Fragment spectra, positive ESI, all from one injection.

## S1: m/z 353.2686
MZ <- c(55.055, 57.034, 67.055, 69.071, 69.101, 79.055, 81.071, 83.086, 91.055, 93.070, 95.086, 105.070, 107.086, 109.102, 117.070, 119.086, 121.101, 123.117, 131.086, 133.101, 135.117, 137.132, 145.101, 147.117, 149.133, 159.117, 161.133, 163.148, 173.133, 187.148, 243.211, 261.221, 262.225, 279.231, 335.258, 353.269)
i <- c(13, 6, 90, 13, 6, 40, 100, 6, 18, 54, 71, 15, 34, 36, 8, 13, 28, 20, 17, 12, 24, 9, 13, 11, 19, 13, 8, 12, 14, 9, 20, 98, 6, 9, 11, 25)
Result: Mass differences fit H2O to 335.258. Fragments: 261.221 C18H29O+, 95.086 C7H11+, 93.070 C7H9+, 81.071 C6H9+, 79.055 C6H7+, 67.055 C5H7+. Tentatively the lipid MG 18:3 (C21H36O4, [M+H]+). (p = 0.57). CE 27.5.

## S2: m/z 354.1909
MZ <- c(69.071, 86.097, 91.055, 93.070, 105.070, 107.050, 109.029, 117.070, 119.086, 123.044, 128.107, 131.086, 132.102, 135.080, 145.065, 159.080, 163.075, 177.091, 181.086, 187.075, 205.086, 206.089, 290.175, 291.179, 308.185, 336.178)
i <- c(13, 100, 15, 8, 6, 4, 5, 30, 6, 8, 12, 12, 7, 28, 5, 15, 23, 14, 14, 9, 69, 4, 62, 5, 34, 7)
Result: Mass differences fit CH2O2 to 308.185, CH2O2 + H2O to 290.175. Fragments: 308.185 C17H26NO4+, 290.175 C17H24NO3+, 205.086 C12H13O3+, 86.097 C5H12N+. Tentatively CCC(C)C(NC(=O)CC1CCC(=O)C1CC=CCC(=O)O)C(=O)O or a related isomer (C18H27NO6, [M+H]+). Likely class: Carboxylic acids and derivatives. (p = 0.51). CE 27.5.
Structure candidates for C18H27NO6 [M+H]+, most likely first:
CCC(C)C(NC(=O)CC1CCC(=O)C1CC=CCC(=O)O)C(=O)O (38%)
other (62%)

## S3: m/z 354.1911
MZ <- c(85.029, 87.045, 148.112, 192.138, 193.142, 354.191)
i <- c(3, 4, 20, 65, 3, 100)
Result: Mass differences fit C6H10O5 to 192.138. Peaks explained: 192.138 C12H18NO+, 148.112 C10H14N+. Tentative composition C18H28NO6+. (p = 0.81). CE 27.5.

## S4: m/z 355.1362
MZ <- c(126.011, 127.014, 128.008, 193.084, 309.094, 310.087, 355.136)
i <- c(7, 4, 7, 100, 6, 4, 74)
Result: Mass differences fit C6H10O5 to 193.084. Tentative composition C15H24NaO8+. (p = 0.81). CE 27.5.

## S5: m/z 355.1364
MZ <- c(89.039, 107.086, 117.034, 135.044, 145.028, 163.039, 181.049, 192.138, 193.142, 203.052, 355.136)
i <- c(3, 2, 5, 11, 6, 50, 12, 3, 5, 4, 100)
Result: Low-mass fragments fit 89.039 C7H5+. Formula: undetermined. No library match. CE 27.5.

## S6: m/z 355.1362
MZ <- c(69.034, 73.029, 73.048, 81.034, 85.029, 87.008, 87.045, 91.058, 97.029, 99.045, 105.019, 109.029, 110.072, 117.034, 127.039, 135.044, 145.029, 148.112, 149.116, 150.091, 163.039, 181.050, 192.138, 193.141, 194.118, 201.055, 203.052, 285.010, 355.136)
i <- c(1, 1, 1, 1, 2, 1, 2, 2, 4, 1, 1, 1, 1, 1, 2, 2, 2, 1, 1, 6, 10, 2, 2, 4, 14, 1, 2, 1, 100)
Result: Low-mass fragments fit 150.091 C9H12NO+, 127.039 C6H7O3+, 97.029 C5H5O2+, 87.045 C4H7O2+, 73.029 C3H5O2+. Formula: undetermined. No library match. CE 27.5.

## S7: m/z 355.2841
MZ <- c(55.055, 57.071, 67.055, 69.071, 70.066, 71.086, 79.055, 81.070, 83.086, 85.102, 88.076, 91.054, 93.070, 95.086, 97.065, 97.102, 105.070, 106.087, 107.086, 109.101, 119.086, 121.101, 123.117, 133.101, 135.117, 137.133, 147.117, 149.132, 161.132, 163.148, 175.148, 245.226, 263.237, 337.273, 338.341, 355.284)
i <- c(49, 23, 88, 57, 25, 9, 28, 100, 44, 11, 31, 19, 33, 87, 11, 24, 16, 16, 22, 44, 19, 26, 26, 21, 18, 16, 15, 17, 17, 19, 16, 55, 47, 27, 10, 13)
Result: Low-mass fragments fit 109.101 C8H13+, 95.086 C7H11+, 93.070 C7H9+, 83.086 C6H11+, 81.070 C6H9+. Formula: undetermined. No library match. CE 27.5.

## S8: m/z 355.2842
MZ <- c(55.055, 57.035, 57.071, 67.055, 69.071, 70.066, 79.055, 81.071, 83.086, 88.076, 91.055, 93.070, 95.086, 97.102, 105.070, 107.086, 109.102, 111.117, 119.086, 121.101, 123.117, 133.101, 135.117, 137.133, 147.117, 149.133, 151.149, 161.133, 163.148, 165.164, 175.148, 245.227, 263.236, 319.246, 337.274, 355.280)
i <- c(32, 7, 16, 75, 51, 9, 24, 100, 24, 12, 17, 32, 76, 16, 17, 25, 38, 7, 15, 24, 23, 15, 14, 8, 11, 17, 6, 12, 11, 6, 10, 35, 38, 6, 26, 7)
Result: Mass differences fit H2O to 337.274. Fragment formulas: 263.236 C18H31O+, 109.102 C8H13+, 95.086 C7H11+, 81.071 C6H9+, 69.071 C5H9+, 67.055 C5H7+. Ion formula C21H39O4+; adduct and structure open. (p = 1.00). CE 27.5.

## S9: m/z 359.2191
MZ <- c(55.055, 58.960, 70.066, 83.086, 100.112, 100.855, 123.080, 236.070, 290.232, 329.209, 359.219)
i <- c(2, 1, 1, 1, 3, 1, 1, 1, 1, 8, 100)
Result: Mass differences fit CH2O to 329.209. Low-mass fragments fit 123.080 C8H11O+, 100.112 C6H14N+, 83.086 C6H11+. Formula: undetermined. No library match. CE 27.5.

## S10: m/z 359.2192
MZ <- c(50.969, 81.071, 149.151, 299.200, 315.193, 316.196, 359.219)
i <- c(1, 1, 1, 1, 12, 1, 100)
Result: Peaks explained: 315.193 C18H28NaO3+, 299.200 C20H27O2+, 81.071 C6H9+. Tentative composition C20H32NaO4+. (p = 0.73). CE 27.5.

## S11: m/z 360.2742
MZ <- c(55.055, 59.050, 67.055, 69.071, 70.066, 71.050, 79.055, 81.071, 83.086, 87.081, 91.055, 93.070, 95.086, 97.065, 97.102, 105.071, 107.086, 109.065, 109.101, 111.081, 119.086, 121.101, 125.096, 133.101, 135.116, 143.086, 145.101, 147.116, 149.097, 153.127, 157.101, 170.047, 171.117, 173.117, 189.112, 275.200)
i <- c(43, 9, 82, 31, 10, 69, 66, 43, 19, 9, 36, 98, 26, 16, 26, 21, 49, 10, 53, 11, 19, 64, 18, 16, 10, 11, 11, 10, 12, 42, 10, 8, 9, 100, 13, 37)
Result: Fragments: 173.117 C9H17O3+, 93.070 C7H9+, 71.050 C4H7O+, 67.055 C5H7+. C19H38NO5+; most likely C19H34O5 as [M+NH4]+. No structure assigned. (p = 0.82). CE 27.5.

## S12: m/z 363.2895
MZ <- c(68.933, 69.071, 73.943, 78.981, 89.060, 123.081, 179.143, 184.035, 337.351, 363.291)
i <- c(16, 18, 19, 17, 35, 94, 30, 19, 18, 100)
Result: Fragment formulas: 179.143 C12H19O+, 123.081 C8H11O+, 69.071 C5H9+. Tentative composition C23H39O3+. (p = 0.73). CE 27.5.
Structure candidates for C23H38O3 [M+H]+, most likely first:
CCCCCCCCC1CC(=O)C2OC3(CC4CCC3(C)C4(C)C)OC12 (13%)
other (87%)

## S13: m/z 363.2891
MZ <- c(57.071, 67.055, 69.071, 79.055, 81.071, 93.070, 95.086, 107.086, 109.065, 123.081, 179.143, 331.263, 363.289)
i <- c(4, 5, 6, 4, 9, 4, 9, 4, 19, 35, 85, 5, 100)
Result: Peaks explained: 179.143 C12H19O+, 123.081 C8H11O+. Tentatively methyl 11-(3,4-dimethyl-5-pentylfuran-2-yl)undec-10-enoate, CCCCCc1oc(C=CCCCCCCCCC(=O)OC)c(C)c1C or a related isomer (C23H38O3, [M+H]+). Likely class: Fatty Acyls. (p = 0.58). CE 27.5.
Structure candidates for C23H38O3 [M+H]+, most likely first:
methyl 11-(3,4-dimethyl-5-pentylfuran-2-yl)undec-10-enoate, CCCCCc1oc(C=CCCCCCCCCC(=O)OC)c(C)c1C (58%)
other (42%)

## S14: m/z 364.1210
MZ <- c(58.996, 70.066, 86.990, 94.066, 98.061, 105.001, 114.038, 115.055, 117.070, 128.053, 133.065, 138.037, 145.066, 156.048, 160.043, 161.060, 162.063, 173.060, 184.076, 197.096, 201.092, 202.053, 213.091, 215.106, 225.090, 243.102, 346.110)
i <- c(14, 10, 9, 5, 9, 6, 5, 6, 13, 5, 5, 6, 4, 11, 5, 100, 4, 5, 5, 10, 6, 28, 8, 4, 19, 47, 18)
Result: Mass differences fit H2O to 346.110. Peaks explained: 243.102 C15H15O3+, 161.060 C10H9O2+. C18H22NO5S+; most likely C18H21NO5S as [M+H]+. No structure assigned. (p = 0.78). CE 27.5.

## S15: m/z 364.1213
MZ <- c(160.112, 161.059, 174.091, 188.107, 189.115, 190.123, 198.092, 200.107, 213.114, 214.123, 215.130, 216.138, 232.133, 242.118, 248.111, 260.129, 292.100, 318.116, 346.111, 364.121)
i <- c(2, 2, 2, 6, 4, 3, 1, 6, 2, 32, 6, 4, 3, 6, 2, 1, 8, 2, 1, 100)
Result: Assigned ions: 292.100 C15H18NO3S+, 214.123 C14H16NO+, 200.107 C13H14NO+. Tentative composition C18H22NO5S+. (p = 0.64). CE 27.5.

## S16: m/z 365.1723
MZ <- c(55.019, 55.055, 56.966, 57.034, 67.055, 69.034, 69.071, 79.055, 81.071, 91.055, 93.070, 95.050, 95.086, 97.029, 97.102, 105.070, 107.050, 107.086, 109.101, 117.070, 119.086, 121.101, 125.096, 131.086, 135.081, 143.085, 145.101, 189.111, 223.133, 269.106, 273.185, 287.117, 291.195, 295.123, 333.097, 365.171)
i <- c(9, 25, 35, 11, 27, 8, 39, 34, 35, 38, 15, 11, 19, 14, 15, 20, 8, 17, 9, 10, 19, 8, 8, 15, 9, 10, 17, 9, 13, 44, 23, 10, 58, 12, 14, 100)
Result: Low-mass fragments fit 105.070 C8H9+, 95.086 C7H11+, 91.055 C7H7+, 81.071 C6H9+, 79.055 C6H7+. Formula: undetermined. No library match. CE 27.5.

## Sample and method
Study organism: Leonurus japonicus
Instrument: Q Exactive
Data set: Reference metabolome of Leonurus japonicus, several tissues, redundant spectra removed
